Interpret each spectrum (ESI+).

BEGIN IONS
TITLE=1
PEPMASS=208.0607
103.051 17
104.049 11 C7H6N+
106.064 8 C7H8N+
107.031 4
116.046 5
120.040 4
120.079 100 C8H10N+
121.063 5
121.086 5
124.074 5 C7H10NO+
132.039 4
133.078 6
134.059 15 C8H8NO+
135.062 4
140.059 5
161.070 31
162.054 22 C9H8NO2+
180.065 11 C9H10NO3+
END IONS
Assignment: Tentative composition C10H10NO4+. Estimated probability 0.53. RT 2.7 min.

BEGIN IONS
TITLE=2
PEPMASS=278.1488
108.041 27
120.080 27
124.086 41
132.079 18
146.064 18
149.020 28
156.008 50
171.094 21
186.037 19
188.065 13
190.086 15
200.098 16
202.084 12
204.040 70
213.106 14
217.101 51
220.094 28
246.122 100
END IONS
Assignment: Mass differences fit CH4O to 246.122. RT 2.8 min.

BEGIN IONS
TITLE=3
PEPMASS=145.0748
102.041 2
103.045 2
104.050 2
117.056 5
119.037 3
128.048 66 C9H6N+
129.046 9
145.075 100 C9H9N2+ precursor
END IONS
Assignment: Tentative composition C9H9N2+. A better scan would help confirm this. Estimated probability 0.81. RT 2.8 min.

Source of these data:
Source given for the study: animalia
Instrument: maXis
Preparation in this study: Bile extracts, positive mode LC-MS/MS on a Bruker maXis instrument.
Material: bile
Method: positive mode LC-MS/MS, maXis
Data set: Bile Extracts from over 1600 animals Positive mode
Keywords: Bile Acids, Animals, Bile Salts
